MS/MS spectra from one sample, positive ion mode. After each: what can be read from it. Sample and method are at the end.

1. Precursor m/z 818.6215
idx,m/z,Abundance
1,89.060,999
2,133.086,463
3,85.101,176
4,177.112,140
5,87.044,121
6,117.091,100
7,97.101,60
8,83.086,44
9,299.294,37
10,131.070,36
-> [M+NH4]+ of C41H84O14; a weak lead is CCCCCCCCCCCCCCCOCCOCCOCCOCCOCCOCCOCCOCCOCCOCCOCCOCCOCCO or something close to it. Estimated probability 0.50. RT = 11.5 min.
Chance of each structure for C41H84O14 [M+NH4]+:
CCCCCCCCCCCCCCCOCCOCCOCCOCCOCCOCCOCCOCCOCCOCCOCCOCCOCCO: 50%
not listed: 50%
Annotated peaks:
83.086 C6H11+
85.101 C6H13+
87.044 C4H7O2+
89.060 C4H9O2+
97.101 C7H13+
117.091 C6H13O2+
133.086 C6H13O3+
177.112 C8H17O4+

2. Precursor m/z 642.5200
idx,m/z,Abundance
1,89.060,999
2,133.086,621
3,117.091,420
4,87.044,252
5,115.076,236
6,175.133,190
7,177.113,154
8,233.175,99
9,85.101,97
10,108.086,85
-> By mass alone: 133.086 C6H13O3+, 117.091 C6H13O2+, 115.076 C6H11O2+, 89.060 C4H9O2+, 87.044 C4H7O2+, 85.101 C6H13+. Formula: undetermined. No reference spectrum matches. RT = 11.5 min

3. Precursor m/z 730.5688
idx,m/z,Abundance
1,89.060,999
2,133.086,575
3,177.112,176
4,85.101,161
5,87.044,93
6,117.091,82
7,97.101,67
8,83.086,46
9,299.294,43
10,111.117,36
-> [M+NH4]+ of C37H76O12; a weak lead is CCCCCCCCCCCCCCCOCCOCCOCCOCCOCCOCCOCCOCCOCCOCCOCCO or something close to it. Estimated probability 0.52. RT = 11.5 min.
Chance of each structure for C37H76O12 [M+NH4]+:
CCCCCCCCCCCCCCCOCCOCCOCCOCCOCCOCCOCCOCCOCCOCCOCCO: 41%
not listed: 59%
Annotated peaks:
83.086 C6H11+
85.101 C6H13+
87.044 C4H7O2+
89.060 C4H9O2+
97.101 C7H13+
117.091 C6H13O2+
133.086 C6H13O3+
177.112 C8H17O4+
299.294 C19H39O2+

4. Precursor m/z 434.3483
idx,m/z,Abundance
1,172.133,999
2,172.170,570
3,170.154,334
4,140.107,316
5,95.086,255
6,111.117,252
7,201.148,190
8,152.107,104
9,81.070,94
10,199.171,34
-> Ion formula probably C23H48NO6+. This scan alone may not settle the call. Estimated probability 0.82. RT = 11.5 min.
Annotated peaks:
81.070 C6H9+
95.086 C7H11+
111.117 C8H15+
152.107 C9H14NO+
170.154 C10H20NO+
172.133 C9H18NO2+
172.170 C10H22NO+
201.148 C11H21O3+

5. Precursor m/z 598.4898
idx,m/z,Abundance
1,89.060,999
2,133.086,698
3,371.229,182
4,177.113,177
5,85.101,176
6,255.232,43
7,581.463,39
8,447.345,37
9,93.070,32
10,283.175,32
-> [M+NH4]+ of C31H64O9; a weak lead is CCCCCCCCCCCCCCCOCCOCCOCCOCCOCCOCCOCCOCCO or something close to it. Likely class: Organooxygen compounds. Estimated probability 0.66. RT = 11.5 min.
Chance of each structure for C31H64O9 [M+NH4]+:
CCCCCCCCCCCCCCCOCCOCCOCCOCCOCCOCCOCCOCCO: 66%
not listed: 34%
Annotated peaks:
85.101 C6H13+
255.232 C16H31O2+
371.229 C16H35O9+

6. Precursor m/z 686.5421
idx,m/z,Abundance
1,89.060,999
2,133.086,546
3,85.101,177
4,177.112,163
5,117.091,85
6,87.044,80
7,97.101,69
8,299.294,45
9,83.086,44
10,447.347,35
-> [M+NH4]+ of C35H72O11; a weak lead is CCCCCCCCCCCCCCCOCCOCCOCCOCCOCCOCCOCCOCCOCCOCCO or something close to it. Likely class: Organooxygen compounds. Estimated probability 0.63. RT = 11.5 min.
Chance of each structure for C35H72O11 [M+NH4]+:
CCCCCCCCCCCCCCCOCCOCCOCCOCCOCCOCCOCCOCCOCCOCCO: 63%
not listed: 37%
Annotated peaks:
83.086 C6H11+
85.101 C6H13+
87.044 C4H7O2+
89.060 C4H9O2+
97.101 C7H13+
117.091 C6H13O2+
133.086 C6H13O3+
177.112 C8H17O4+
299.294 C19H39O2+

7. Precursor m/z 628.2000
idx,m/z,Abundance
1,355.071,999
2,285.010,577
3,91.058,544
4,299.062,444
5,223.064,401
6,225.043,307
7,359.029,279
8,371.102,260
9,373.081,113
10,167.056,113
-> Reads as siloxane background ion. Estimated probability 0.95. RT = 11.5 min

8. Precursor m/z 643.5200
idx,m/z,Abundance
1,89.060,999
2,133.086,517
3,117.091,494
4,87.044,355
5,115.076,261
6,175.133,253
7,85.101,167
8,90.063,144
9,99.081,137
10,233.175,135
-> C33H72NO10+; most likely C33H68O10 as [M+NH4]+. No structure assigned. Likely class: Organooxygen compounds. What was isolated is the M+1 isotope of that ion. Estimated probability 0.86. RT = 11.5 min

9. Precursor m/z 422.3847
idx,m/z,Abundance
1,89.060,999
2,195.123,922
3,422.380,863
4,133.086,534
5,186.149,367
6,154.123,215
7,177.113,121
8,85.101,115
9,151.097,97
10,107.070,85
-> By mass alone: 154.123 C9H16NO+, 151.097 C6H15O4+, 133.086 C6H13O3+, 107.070 C4H11O3+, 89.060 C4H9O2+, 85.101 C6H13+. Formula: undetermined. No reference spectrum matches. RT = 11.5 min

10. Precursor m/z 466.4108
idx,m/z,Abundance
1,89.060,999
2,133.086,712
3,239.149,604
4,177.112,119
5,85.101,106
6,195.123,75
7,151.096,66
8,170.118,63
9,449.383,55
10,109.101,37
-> [M+NH4]+ of C25H52O6; a weak lead is CCCCCCCCCCCCCCCOCCOCCOCCOCCOCCO or something close to it. Likely class: Organooxygen compounds. Estimated probability 0.52. RT = 11.5 min.
Chance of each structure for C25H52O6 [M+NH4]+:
CCCCCCCCCCCCCCCOCCOCCOCCOCCOCCO: 52%
not listed: 48%
Annotated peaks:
85.101 C6H13+
151.096 C6H15O4+
170.118 C9H16NO2+
195.123 C8H19O5+
239.149 C10H23O6+
449.383 C25H53O6+ (loss of NH3)

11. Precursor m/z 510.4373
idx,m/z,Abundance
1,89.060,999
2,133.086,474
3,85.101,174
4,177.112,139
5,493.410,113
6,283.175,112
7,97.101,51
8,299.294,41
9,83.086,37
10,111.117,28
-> [M+NH4]+ of C27H56O7; a weak lead is CCCCCCCCCCCCCCCOCCOCCOCCOCCOCCOCCO or something close to it. Likely class: Organooxygen compounds. Estimated probability 0.51. RT = 11.6 min.
Chance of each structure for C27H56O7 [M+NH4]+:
CCCCCCCCCCCCCCCOCCOCCOCCOCCOCCOCCO: 51%
not listed: 49%
Annotated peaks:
85.101 C6H13+
97.101 C7H13+
283.175 C12H27O7+
493.410 C27H57O7+ (loss of NH3)

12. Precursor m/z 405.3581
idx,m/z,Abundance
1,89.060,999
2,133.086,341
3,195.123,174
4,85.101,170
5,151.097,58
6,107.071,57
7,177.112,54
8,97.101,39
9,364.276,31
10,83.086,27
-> [M+H]+ of C23H48O5; a weak lead is 2-[2-[2-(2-pentadecoxyethoxy)ethoxy]ethoxy]ethanol, CCCCCCCCCCCCCCCOCCOCCOCCOCCO or something close to it. Likely class: Organooxygen compounds. Estimated probability 0.70. RT = 11.6 min.
Chance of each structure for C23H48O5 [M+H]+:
2-[2-[2-(2-pentadecoxyethoxy)ethoxy]ethoxy]ethanol, CCCCCCCCCCCCCCCOCCOCCOCCOCCO: 70%
not listed: 30%
Annotated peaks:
85.101 C6H13+
107.071 C4H11O3+
151.097 C6H15O4+
195.123 C8H19O5+

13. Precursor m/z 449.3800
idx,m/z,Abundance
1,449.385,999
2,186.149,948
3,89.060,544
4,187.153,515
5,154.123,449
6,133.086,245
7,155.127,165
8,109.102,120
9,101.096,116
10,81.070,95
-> By mass alone: 154.123 C9H16NO+, 133.086 C6H13O3+, 109.102 C8H13+, 101.096 C6H13O+, 89.060 C4H9O2+, 81.070 C6H9+. Formula: undetermined. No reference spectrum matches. RT = 11.6 min

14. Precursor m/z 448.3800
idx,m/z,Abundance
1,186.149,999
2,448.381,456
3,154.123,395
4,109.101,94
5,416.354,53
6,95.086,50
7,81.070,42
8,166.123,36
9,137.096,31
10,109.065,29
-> Ion formula probably C28H50NO3+. Estimated probability 0.87. RT = 11.6 min.
Annotated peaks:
81.070 C6H9+
95.086 C7H11+
109.101 C8H13+
154.123 C9H16NO+
186.149 C10H20NO2+
416.354 C27H46NO2+ (loss of CH4O)
448.381 C28H50NO3+ precursor

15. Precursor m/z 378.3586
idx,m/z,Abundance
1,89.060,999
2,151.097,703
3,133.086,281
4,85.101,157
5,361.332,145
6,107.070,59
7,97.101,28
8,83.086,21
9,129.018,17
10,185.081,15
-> [M+NH4]+ of C21H44O4; a weak lead is 2-[2-(2-pentadecoxyethoxy)ethoxy]ethanol, CCCCCCCCCCCCCCCOCCOCCOCCO or something close to it. Likely class: Organooxygen compounds. Estimated probability 0.66. RT = 11.6 min.
Chance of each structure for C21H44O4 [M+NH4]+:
2-[2-(2-pentadecoxyethoxy)ethoxy]ethanol, CCCCCCCCCCCCCCCOCCOCCOCCO: 66%
not listed: 34%
Annotated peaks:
85.101 C6H13+
107.070 C4H11O3+
151.097 C6H15O4+
361.332 C21H45O4+ (loss of NH3)

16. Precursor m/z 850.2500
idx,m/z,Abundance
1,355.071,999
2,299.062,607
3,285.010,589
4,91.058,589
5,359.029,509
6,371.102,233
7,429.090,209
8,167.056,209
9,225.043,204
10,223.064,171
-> Reads as siloxane background ion. Estimated probability 0.95. RT = 11.6 min

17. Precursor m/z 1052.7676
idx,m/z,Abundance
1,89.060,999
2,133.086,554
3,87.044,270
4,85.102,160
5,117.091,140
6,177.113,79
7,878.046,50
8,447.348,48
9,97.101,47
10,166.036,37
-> [M+NH4]+ of C52H106O19; a weak lead is CCCCCCCCCCCCCCCCOCCOCCOCCOCCOCCOCCOCCOCCOCCOCCOCCOCCOCCOCCOCCOCCOCCOCCO or something close to it. Estimated probability 0.67. RT = 11.7 min.
Chance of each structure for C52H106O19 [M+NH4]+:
CCCCCCCCCCCCCCCCOCCOCCOCCOCCOCCOCCOCCOCCOCCOCCOCCOCCOCCOCCOCCOCCOCCOCCO: 67%
not listed: 33%
Annotated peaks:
85.102 C6H13+
87.044 C4H7O2+
89.060 C4H9O2+
97.101 C7H13+
117.091 C6H13O2+
133.086 C6H13O3+
177.113 C8H17O4+
447.348 C28H47O4+

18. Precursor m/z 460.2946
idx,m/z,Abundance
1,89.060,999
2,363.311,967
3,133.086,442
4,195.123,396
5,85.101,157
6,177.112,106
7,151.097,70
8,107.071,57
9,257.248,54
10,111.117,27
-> Likely CCCCCCCCCCCCOCCOCCOCCOCCOS(=O)(=O)O or a close isomer (C20H42O8S, [M+NH4]+). Estimated probability 0.75. RT = 11.7 min.
Chance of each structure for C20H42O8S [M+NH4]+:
CCCCCCCCCCCCOCCOCCOCCOCCOS(=O)(=O)O: 75%
not listed: 25%
Annotated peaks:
85.101 C6H13+
89.060 C4H9O2+
107.071 C4H11O3+
133.086 C6H13O3+
151.097 C6H15O4+
177.112 C8H17O4+
195.123 C8H19O5+
257.248 C16H33O2+
363.311 C20H43O5+ (loss of H3NO3S)

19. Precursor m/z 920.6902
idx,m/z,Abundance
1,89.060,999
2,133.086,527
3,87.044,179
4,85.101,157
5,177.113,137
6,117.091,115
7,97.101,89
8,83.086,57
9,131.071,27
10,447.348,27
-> [M+NH4]+ of C46H94O16; a weak lead is CCCCCCCCCCCCCCCCOCCOCCOCCOCCOCCOCCOCCOCCOCCOCCOCCOCCOCCOCCOCCO or something close to it. Likely class: Organooxygen compounds. Estimated probability 0.51. RT = 11.7 min.
Chance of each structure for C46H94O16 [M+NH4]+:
CCCCCCCCCCCCCCCCOCCOCCOCCOCCOCCOCCOCCOCCOCCOCCOCCOCCOCCOCCOCCO: 37%
not listed: 63%
Annotated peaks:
83.086 C6H11+
85.101 C6H13+
87.044 C4H7O2+
89.060 C4H9O2+
97.101 C7H13+
117.091 C6H13O2+
133.086 C6H13O3+
177.113 C8H17O4+

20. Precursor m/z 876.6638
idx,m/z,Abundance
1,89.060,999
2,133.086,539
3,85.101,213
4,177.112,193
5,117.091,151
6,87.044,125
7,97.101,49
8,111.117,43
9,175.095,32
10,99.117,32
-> [M+NH4]+ of C44H90O15; a weak lead is CCCCCCCCCCCCCCCCOCCOCCOCCOCCOCCOCCOCCOCCOCCOCCOCCOCCOCCOCCO or something close to it. Likely class: Organooxygen compounds. Estimated probability 0.52. RT = 11.7 min.
Chance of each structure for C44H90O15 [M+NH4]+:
CCCCCCCCCCCCCCCCOCCOCCOCCOCCOCCOCCOCCOCCOCCOCCOCCOCCOCCOCCO: 43%
not listed: 57%
Annotated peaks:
85.101 C6H13+
87.044 C4H7O2+
89.060 C4H9O2+
97.101 C7H13+
111.117 C8H15+
117.091 C6H13O2+
133.086 C6H13O3+
177.112 C8H17O4+

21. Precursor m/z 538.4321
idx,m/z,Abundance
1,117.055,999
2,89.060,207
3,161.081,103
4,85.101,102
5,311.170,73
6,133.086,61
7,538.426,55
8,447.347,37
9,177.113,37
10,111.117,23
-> Likely CCCCCCCCCCCCCCCOCCOCCOCCOCCOCCOCC(=O)OC or a close isomer (C28H56O8, [M+NH4]+). Likely class: Carboxylic acids and derivatives. Estimated probability 0.72. RT = 11.7 min.
Chance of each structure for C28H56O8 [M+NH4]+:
CCCCCCCCCCCCCCCOCCOCCOCCOCCOCCOCC(=O)OC: 72%
not listed: 28%
Annotated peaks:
85.101 C6H13+
117.055 C5H9O3+
161.081 C7H13O4+
311.170 C13H27O8+
538.426 C28H60NO8+ precursor

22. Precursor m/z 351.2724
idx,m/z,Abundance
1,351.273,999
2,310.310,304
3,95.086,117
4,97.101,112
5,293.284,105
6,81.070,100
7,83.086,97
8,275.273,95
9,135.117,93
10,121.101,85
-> By mass alone: 135.117 C10H15+, 121.101 C9H13+, 97.101 C7H13+, 95.086 C7H11+, 83.086 C6H11+, 81.070 C6H9+. Formula: undetermined. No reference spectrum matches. RT = 11.8 min

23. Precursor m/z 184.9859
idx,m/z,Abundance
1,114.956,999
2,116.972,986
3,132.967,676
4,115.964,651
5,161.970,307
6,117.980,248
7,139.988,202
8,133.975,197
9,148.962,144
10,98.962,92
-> Reads as inorganic or metal-containing ion. Estimated probability 0.80. RT = 11.8 min

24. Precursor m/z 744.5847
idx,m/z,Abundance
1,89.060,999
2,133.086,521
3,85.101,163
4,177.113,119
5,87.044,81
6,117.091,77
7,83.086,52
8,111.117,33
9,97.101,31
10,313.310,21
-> [M+NH4]+ of C38H78O12; a weak lead is CCCCCCCCCCCCCCCCOCCOCCOCCOCCOCCOCCOCCOCCOCCOCCOCCO or something close to it. Estimated probability 0.63. RT = 11.8 min.
Chance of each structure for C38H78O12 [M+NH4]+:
CCCCCCCCCCCCCCCCOCCOCCOCCOCCOCCOCCOCCOCCOCCOCCOCCO: 63%
not listed: 37%
Annotated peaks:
83.086 C6H11+
85.101 C6H13+
87.044 C4H7O2+
89.060 C4H9O2+
117.091 C6H13O2+
133.086 C6H13O3+
177.113 C8H17O4+

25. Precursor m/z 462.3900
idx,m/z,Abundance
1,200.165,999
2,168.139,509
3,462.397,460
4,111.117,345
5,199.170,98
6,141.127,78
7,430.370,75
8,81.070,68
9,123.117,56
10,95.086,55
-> By mass alone: 168.139 C10H18NO+, 141.127 C9H17O+, 123.117 C9H15+, 111.117 C8H15+, 95.086 C7H11+, 81.070 C6H9+. Ranked ion formulas (unconfirmed): C24H52N3O5+ (92% of fragment height). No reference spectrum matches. RT = 11.8 min

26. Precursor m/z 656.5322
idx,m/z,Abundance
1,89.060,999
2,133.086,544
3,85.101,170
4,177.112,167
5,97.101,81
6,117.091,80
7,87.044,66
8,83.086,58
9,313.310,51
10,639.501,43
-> [M+NH4]+ of C34H70O10; a weak lead is CCCCCCCCCCCCCCCCOCCOCCOCCOCCOCCOCCOCCOCCOCCO or something close to it. Likely class: Organooxygen compounds. Estimated probability 0.67. RT = 11.8 min.
Chance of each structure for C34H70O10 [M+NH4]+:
CCCCCCCCCCCCCCCCOCCOCCOCCOCCOCCOCCOCCOCCOCCO: 67%
not listed: 33%
Annotated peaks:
83.086 C6H11+
85.101 C6H13+
87.044 C4H7O2+
97.101 C7H13+
117.091 C6H13O2+
313.310 C20H41O2+

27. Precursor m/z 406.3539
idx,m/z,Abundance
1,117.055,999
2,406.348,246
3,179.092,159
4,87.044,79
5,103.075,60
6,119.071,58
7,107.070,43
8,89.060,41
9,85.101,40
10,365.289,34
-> [M+NH4]+ of C22H44O5; a weak lead is methyl 2-[2-(2-pentadecoxyethoxy)ethoxy]acetate, CCCCCCCCCCCCCCCOCCOCCOCC(=O)OC or something close to it. This scan alone may not settle the call. Estimated probability 0.51. RT = 11.8 min.
Chance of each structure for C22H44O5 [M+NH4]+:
methyl 2-[2-(2-pentadecoxyethoxy)ethoxy]acetate, CCCCCCCCCCCCCCCOCCOCCOCC(=O)OC: 51%
not listed: 49%
Annotated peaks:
85.101 C6H13+
87.044 C4H7O2+
103.075 C5H11O2+
107.070 C4H11O3+
117.055 C5H9O3+
119.071 C5H11O3+
179.092 C7H15O5+

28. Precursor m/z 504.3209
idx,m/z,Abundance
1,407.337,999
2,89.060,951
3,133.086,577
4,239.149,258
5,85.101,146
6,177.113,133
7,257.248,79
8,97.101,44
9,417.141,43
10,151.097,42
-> Likely C12-alkyl-5-ethoxy-sulfate, CCCCCCCCCCCCOCCOCCOCCOCCOCCOS(=O)(=O)O or a close isomer (C22H46O9S, [M+NH4]+). Estimated probability 0.74. RT = 11.8 min.
Chance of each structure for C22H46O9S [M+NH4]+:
C12-alkyl-5-ethoxy-sulfate, CCCCCCCCCCCCOCCOCCOCCOCCOCCOS(=O)(=O)O: 74%
not listed: 26%
Annotated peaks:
85.101 C6H13+
89.060 C4H9O2+
97.101 C7H13+
133.086 C6H13O3+
151.097 C6H15O4+
177.113 C8H17O4+
239.149 C10H23O6+
257.248 C16H33O2+
407.337 C22H47O6+ (loss of H3NO3S)

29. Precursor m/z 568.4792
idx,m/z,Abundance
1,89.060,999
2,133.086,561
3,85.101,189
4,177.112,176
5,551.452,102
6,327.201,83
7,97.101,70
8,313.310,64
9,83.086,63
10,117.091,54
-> [M+NH4]+ of C30H62O8; a weak lead is CCCCCCCCCCCCCCCCOCCOCCOCCOCCOCCOCCOCCO or something close to it. Likely class: Organooxygen compounds. Estimated probability 0.70. RT = 11.8 min.
Chance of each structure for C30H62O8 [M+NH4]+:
CCCCCCCCCCCCCCCCOCCOCCOCCOCCOCCOCCOCCO: 70%
not listed: 30%
Annotated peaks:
83.086 C6H11+
85.101 C6H13+
97.101 C7H13+
117.091 C6H13O2+
327.201 C14H31O8+
551.452 C30H63O8+ (loss of NH3)

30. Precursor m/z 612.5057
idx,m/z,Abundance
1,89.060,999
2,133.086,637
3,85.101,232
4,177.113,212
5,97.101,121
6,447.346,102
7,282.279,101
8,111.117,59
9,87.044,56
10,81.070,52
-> [M+NH4]+ of C32H66O9; a weak lead is CCCCCCCCCCCCCCCCOCCOCCOCCOCCOCCOCCOCCOCCO or something close to it. Likely class: Organooxygen compounds. Estimated probability 0.53. RT = 11.8 min.
Chance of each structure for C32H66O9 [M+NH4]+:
CCCCCCCCCCCCCCCCOCCOCCOCCOCCOCCOCCOCCOCCO: 53%
not listed: 47%
Annotated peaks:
81.070 C6H9+
85.101 C6H13+
87.044 C4H7O2+
97.101 C7H13+
111.117 C8H15+
282.279 C18H36NO+

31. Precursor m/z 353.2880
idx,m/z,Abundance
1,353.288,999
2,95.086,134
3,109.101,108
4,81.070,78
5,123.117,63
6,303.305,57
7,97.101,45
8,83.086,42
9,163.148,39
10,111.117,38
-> By mass alone: 163.148 C12H19+, 123.117 C9H15+, 111.117 C8H15+, 109.101 C8H13+, 97.101 C7H13+, 95.086 C7H11+, 83.086 C6H11+, 81.070 C6H9+. Ranked ion formulas (unconfirmed): C22H41OS+ (100% of fragment height). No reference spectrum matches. RT = 11.9 min

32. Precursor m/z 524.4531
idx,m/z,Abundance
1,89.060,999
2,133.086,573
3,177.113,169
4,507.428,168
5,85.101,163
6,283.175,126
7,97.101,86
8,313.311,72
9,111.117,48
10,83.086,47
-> [M+NH4]+ of C28H58O7; a weak lead is CCCCCCCCCCCCCCCCOCCOCCOCCOCCOCCOCCO or something close to it. Estimated probability 0.57. RT = 11.9 min.
Chance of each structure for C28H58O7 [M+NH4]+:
CCCCCCCCCCCCCCCCOCCOCCOCCOCCOCCOCCO: 57%
not listed: 43%
Annotated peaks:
83.086 C6H11+
85.101 C6H13+
97.101 C7H13+
111.117 C8H15+
283.175 C12H27O7+
507.428 C28H59O7+ (loss of NH3)

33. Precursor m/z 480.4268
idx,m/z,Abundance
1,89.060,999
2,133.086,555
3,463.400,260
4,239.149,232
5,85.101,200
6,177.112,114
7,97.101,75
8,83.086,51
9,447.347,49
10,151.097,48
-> [M+NH4]+ of C26H54O6; a weak lead is 2-[2-[2-[2-(2-hexadecoxyethoxy)ethoxy]ethoxy]ethoxy]ethanol, CCCCCCCCCCCCCCCCOCCOCCOCCOCCOCCO or something close to it. Likely class: Organooxygen compounds. Estimated probability 0.69. RT = 11.9 min.
Chance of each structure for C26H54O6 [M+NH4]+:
2-[2-[2-[2-(2-hexadecoxyethoxy)ethoxy]ethoxy]ethoxy]ethanol, CCCCCCCCCCCCCCCCOCCOCCOCCOCCOCCO: 69%
not listed: 31%
Annotated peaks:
83.086 C6H11+
85.101 C6H13+
97.101 C7H13+
151.097 C6H15O4+
239.149 C10H23O6+
463.400 C26H55O6+ (loss of NH3)

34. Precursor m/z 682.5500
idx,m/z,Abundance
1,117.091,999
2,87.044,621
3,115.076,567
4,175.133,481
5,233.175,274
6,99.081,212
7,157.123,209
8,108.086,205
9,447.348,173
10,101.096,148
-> By mass alone: 157.123 C9H17O2+, 117.091 C6H13O2+, 115.076 C6H11O2+, 101.096 C6H13O+, 99.081 C6H11O+, 87.044 C4H7O2+. Formula: undetermined. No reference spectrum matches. RT = 11.9 min

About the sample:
Source given for the study: environmental samples
Acquired on: Q Exactive
This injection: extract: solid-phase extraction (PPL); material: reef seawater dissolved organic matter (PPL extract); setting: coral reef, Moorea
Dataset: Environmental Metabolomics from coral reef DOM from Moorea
